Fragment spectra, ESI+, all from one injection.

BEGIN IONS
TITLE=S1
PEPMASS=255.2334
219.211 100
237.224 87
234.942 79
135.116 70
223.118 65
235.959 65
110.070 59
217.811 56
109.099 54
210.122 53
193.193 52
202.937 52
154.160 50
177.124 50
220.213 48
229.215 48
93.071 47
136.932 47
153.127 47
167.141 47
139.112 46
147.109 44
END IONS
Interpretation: Best ion formula, uncertain: C16H31O2+. Some main peaks are unassigned, so the spectrum may be mixed. It comes off at 59 s.

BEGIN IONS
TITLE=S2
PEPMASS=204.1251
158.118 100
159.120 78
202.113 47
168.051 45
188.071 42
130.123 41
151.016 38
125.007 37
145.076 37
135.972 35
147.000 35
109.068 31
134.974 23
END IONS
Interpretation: Best ion formula, uncertain: C9H18NO4+. This scan alone may not settle the call. Some main peaks are unassigned, so the spectrum may be mixed. It comes off at 154 s.

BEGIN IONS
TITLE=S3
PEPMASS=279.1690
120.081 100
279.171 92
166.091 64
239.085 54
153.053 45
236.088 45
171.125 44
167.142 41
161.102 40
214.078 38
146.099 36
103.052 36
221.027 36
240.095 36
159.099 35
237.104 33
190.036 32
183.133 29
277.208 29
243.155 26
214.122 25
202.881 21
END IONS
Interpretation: Best ion formula, uncertain: C15H23N2O3+. This scan alone may not settle the call. Some main peaks are unassigned, so the spectrum may be mixed. It comes off at 157 s.

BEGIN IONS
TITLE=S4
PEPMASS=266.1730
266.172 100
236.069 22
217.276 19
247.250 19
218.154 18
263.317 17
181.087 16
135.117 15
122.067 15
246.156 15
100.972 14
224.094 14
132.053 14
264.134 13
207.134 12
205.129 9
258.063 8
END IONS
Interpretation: Best ion formula, uncertain: C13H25NNaO3+. This ion alone may not settle the call. It comes off at 256 s.

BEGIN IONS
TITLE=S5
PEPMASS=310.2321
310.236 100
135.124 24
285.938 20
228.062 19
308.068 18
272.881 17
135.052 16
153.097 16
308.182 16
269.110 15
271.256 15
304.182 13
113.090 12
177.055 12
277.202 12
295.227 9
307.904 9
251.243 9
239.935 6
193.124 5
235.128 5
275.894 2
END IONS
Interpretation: Best ion formula, uncertain: C16H33NNaO3+. This ion alone may not settle the call. It comes off at 266 s.

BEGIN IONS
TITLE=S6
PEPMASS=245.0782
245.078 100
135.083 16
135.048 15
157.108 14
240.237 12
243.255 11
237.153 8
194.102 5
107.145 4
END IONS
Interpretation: Ion formula C12H14NaO4+; adduct and structure open. This ion alone may not settle the call. It comes off at 291 s.

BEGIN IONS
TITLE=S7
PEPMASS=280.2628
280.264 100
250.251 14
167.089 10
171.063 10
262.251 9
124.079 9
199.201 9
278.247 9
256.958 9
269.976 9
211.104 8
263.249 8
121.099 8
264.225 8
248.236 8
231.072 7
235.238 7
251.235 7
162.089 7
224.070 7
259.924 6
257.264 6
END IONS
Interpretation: Best ion formula, uncertain: C18H34NO+. This ion alone may not settle the call. It comes off at 299 s.

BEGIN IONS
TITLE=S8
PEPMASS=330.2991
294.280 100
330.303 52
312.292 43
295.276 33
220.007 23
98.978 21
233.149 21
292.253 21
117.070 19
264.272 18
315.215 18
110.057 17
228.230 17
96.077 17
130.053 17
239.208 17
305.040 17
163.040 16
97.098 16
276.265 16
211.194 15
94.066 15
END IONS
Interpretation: Best ion formula, uncertain: C19H40NO3+. Some main peaks are unassigned, so the spectrum may be mixed. It comes off at 311 s.

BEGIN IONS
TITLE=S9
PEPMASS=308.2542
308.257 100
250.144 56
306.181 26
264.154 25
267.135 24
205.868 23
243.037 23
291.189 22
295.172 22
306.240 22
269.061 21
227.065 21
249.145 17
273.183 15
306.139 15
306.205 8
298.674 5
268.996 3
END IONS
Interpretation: Best ion formula, uncertain: C17H35NNaO2+. This ion alone may not settle the call. Some main peaks are unassigned, so the spectrum may be mixed. It comes off at 321 s.

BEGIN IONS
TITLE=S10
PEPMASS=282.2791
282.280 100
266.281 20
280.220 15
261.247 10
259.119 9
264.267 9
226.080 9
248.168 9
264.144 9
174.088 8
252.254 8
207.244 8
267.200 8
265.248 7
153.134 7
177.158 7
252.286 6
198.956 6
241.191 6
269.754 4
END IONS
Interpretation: Best ion formula, uncertain: C18H36NO+. This ion alone may not settle the call. It comes off at 338 s.

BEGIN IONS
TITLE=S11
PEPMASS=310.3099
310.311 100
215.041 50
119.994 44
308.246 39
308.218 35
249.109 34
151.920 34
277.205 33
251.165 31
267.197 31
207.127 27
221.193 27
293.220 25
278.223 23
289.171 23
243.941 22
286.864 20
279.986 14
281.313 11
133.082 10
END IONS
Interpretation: Best ion formula, uncertain: C20H40NO+. This ion alone may not settle the call. Some main peaks are unassigned, so the spectrum may be mixed. It comes off at 369 s.

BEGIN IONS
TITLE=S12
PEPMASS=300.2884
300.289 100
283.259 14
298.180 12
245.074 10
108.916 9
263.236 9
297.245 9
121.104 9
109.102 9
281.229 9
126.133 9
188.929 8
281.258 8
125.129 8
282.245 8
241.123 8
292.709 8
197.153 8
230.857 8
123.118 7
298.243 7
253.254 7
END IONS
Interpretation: Best ion formula, uncertain: C18H38NO2+. It comes off at 419 s.

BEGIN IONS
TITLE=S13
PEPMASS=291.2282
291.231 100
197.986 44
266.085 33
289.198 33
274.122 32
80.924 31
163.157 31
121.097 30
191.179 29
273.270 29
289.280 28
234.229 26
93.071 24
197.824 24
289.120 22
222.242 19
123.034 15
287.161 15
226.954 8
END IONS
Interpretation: Best ion formula, uncertain: C17H32NaO2+. This ion alone may not settle the call. Some main peaks are unassigned, so the spectrum may be mixed. It comes off at 463 s.

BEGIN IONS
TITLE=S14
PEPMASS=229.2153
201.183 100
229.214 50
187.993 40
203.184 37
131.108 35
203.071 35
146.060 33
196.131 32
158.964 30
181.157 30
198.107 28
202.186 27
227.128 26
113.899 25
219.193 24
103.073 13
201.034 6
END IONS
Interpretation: Best ion formula, uncertain: C14H29O2+. This scan alone may not settle the call. Some main peaks are unassigned, so the spectrum may be mixed. It comes off at 474 s.

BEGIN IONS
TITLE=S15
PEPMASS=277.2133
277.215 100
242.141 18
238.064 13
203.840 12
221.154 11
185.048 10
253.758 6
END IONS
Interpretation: Ion formula C16H30NaO2+; adduct and structure open. This ion alone may not settle the call. It comes off at 483 s.

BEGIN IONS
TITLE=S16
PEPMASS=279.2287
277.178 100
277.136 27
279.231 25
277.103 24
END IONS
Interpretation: Ion formula C16H32NaO2+; adduct and structure open. This ion alone may not settle the call. Some main peaks are unassigned, so the spectrum may be mixed. It comes off at 509 s.

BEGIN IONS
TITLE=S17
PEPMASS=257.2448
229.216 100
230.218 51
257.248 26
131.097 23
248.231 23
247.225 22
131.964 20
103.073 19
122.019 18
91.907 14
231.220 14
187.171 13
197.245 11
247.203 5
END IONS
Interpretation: Best ion formula, uncertain: C16H33O2+. This scan alone may not settle the call. Some main peaks are unassigned, so the spectrum may be mixed. It comes off at 512 s.

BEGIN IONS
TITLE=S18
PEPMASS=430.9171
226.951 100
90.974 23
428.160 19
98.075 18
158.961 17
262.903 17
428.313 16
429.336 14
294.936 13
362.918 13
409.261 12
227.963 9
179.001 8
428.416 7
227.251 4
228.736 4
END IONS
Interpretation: Reads as inorganic or metal-containing ion. This scan alone may not settle the call. It comes off at 515 s.

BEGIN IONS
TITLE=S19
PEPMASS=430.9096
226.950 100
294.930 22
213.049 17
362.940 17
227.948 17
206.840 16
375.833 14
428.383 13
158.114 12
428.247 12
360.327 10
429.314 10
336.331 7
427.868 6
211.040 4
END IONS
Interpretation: Reads as inorganic or metal-containing ion. This scan alone may not settle the call. It comes off at 516 s.

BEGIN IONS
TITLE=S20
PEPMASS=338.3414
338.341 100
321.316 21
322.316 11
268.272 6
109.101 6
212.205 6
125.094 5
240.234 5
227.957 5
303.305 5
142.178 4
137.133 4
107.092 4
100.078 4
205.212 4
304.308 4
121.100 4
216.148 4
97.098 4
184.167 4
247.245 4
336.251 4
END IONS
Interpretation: Tentatively the lipid FA 22:1 amide (C22H43NO, [M+H]+). It comes off at 517 s.

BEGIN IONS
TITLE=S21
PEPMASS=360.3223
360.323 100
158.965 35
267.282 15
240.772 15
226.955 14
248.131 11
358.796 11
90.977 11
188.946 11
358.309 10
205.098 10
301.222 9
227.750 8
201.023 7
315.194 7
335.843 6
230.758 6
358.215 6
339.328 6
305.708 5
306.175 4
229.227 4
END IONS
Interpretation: Best ion formula, uncertain: C22H43NNaO+. This ion alone may not settle the call. Some main peaks are unassigned, so the spectrum may be mixed. It comes off at 517 s.

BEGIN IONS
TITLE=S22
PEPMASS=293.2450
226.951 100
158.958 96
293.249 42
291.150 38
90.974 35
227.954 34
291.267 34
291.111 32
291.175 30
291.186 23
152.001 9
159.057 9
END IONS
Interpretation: Best ion formula, uncertain: C17H34NaO2+. This ion alone may not settle the call. Some main peaks are unassigned, so the spectrum may be mixed. It comes off at 528 s.

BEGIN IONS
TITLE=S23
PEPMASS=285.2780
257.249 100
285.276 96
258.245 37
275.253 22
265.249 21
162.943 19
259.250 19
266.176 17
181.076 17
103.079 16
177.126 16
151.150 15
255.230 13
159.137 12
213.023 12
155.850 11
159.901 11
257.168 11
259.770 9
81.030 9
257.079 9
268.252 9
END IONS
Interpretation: Best ion formula, uncertain: C18H37O2+. This scan alone may not settle the call. It comes off at 544 s.

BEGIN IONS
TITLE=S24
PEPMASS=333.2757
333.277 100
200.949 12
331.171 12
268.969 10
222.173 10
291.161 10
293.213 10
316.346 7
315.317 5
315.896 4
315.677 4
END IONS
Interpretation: Best ion formula, uncertain: C20H38NaO2+. This ion alone may not settle the call. It comes off at 551 s.

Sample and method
Organism: Homo sapiens
Acquired on: maXis
Study design: Skin swab samples were collected from 17 facial spots of one volunteer every day for 10 days to map the skin surface chemistry over time. Beauty products used by the subject were also analysed to relate skin molecules to product exposure.
Preparation in this study: Skin swabs extracted in 50% ethanol, analysed by LC-MS/MS on a Bruker maXis qTOF.
Material: facial skin swab
Time: day 10
Title: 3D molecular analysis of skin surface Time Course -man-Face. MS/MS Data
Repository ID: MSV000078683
